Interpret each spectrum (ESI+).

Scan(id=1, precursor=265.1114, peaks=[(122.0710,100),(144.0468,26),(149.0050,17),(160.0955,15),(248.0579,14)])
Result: Best ion formula, uncertain: C12H17N4OS+. Retention 308 s. Collision energy 50.
Fragment ions: 122.0710: C6H8N3+ | 144.0468: C6H10NOS+ | 149.0050: C8H5OS+

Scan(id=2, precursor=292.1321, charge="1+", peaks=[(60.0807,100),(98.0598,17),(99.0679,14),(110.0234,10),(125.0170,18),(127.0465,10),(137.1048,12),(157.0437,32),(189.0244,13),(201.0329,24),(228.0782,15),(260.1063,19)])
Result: Precursor loses CH4O to 260.1063. Fragments with one fitting formula: 110.0234 C5H4NO2+, 98.0598 C5H8NO+, 60.0807 C3H10N+. Retention 309 s. Collision energy 50.

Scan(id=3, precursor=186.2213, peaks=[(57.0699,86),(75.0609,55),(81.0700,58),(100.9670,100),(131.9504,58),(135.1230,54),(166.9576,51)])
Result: Best ion formula, uncertain: C12H28N+. Some main peaks are unassigned, so the spectrum may be mixed. The spectrum may be mixed. Retention 309 s. Collision energy 50.

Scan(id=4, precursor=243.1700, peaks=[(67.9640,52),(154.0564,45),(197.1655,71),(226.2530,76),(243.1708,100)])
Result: Best ion formula, uncertain: C12H23N2O3+. A better scan would help confirm this. Some main peaks are unassigned, so the spectrum may be mixed. Retention 309 s. Collision energy 50.

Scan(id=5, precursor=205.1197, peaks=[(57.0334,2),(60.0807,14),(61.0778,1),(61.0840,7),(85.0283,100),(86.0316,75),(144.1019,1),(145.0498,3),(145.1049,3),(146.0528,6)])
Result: Fragments with one fitting formula: 85.0283 C4H5O2+, 60.0807 C3H10N+. The spectrum may be mixed. Retention 310 s. Collision energy 50.

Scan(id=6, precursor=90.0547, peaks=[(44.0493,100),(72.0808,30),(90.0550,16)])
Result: [M+H]+ of C3H7NO2; best candidate, uncertain: Alanine, CC(N)C(=O)O. The spectrum may be mixed. Retention 310 s. Collision energy 50.
Candidates for C3H7NO2 [M+H]+, with the chance of each: Alanine, CC(N)C(=O)O 51% | Sarcosine, CNCC(=O)O 13% | something else 36%
Fragment ions: 44.0493: C2H6N+ | 90.0550: precursor

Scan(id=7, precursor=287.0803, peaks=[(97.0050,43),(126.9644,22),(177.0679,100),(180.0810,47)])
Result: [M+H]+ of C9H20O6P2; best candidate, uncertain: CCC1(COP(C)(=O)OC)COP(C)(=O)OC1. Retention 310 s. Collision energy 50.
Candidates for C9H20O6P2 [M+H]+, with the chance of each: CCC1(COP(C)(=O)OC)COP(C)(=O)OC1 53% | something else 47%
Fragment ions: 97.0050: CH6O3P+ | 177.0679: C7H14O3P+

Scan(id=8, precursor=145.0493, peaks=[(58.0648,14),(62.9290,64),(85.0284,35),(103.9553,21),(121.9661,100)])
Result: Best ion formula, uncertain: C6H9O4+. Some main peaks are unassigned, so the spectrum may be mixed. The spectrum may be mixed. Retention 310 s. Collision energy 50.

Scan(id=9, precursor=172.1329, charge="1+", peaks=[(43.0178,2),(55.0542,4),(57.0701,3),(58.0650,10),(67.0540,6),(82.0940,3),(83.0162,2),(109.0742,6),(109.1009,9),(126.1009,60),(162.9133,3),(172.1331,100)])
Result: Ion formula C9H18NO2+; adduct and structure open. Retention 311 s. Collision energy 50.

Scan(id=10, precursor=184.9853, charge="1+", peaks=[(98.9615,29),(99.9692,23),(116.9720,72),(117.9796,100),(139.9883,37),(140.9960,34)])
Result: Reads as inorganic or metal-containing ion. Retention 311 s. Collision energy 50.

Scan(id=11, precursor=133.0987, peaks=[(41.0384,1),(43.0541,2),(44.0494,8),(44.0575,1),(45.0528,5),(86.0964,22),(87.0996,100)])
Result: Fragments with one fitting formula: 86.0964 C5H12N+, 44.0494 C2H6N+. The spectrum may be mixed. Retention 311 s. Collision energy 50.

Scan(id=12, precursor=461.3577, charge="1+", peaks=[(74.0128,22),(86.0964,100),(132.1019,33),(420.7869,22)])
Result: Best ion formula, uncertain: C24H49N2O6+. Retention 311 s. Collision energy 50.
Fragment ions: 86.0964: C5H12N+ | 132.1019: C6H14NO2+

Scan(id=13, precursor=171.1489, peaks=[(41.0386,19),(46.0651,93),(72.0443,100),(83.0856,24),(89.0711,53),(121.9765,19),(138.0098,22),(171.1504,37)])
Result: Likely 3-Cyclohexyl-1,1-dimethylurea, CN(C)C(=O)NC1CCCCC1 (C9H18N2O, [M+H]+). Class: Organic carbonic acids and derivatives. Retention 311 s. Collision energy 50.
Candidates for C9H18N2O [M+H]+, with the chance of each: 3-Cyclohexyl-1,1-dimethylurea, CN(C)C(=O)NC1CCCCC1 89% | something else 11%
Fragment ions: 41.0386: C3H5+ | 46.0651: C2H8N+ | 72.0443: C3H6NO+ | 83.0856: C6H11+ (piece *C1CCCCC1) | 89.0711: C3H9N2O+ | 171.1504: precursor

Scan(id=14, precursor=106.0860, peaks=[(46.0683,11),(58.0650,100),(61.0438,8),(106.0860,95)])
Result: Likely formula C4H11NO2 ([M+H]+, ion C4H12NO2+). Retention 311 s. Collision energy 50.
Fragment ions: 58.0650: C3H8N+ | 106.0860: precursor

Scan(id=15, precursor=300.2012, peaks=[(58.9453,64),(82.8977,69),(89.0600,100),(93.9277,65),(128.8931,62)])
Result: Best ion formula, uncertain: C12H30NO7+. Another ion of the same compound would help confirm this. Some main peaks are unassigned, so the spectrum may be mixed. Retention 312 s. Collision energy 50.

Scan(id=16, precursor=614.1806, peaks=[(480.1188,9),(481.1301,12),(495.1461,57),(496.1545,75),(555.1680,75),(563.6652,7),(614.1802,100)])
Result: Tentative formulas, best first: C37H28NO8+ (score 0.26, explains 92%). Retention 312 s. Collision energy 50.

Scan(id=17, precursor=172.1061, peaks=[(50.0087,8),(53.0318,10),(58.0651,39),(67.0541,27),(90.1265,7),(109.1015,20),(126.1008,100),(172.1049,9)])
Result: Precursor loses CH2O2 to 126.1008. Fragments with one fitting formula: 67.0541 C5H7+, 58.0651 C3H8N+. The spectrum may be mixed. Retention 313 s. Collision energy 50.

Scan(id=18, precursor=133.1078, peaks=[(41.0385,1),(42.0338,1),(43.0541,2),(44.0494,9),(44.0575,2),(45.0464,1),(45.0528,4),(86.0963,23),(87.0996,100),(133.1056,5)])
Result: Fragments with one fitting formula: 86.0963 C5H12N+, 44.0494 C2H6N+. Retention 313 s. Collision energy 50.

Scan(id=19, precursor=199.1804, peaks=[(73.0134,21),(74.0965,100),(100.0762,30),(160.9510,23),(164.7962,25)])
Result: Likely formula C11H22N2O ([M+H]+, ion C11H23N2O+). Retention 313 s. Collision energy 50.
Candidates for C11H22N2O [M+H]+, with the chance of each: 3-cyclohexyl-1,1-diethylurea, CCN(CC)C(=O)NC1CCCCC1 28% | something else 72%
Fragment ions: 74.0965: C4H12N+ | 100.0762: C5H10NO+

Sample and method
MS platform: Thermo Orbitrap Exploris 240
This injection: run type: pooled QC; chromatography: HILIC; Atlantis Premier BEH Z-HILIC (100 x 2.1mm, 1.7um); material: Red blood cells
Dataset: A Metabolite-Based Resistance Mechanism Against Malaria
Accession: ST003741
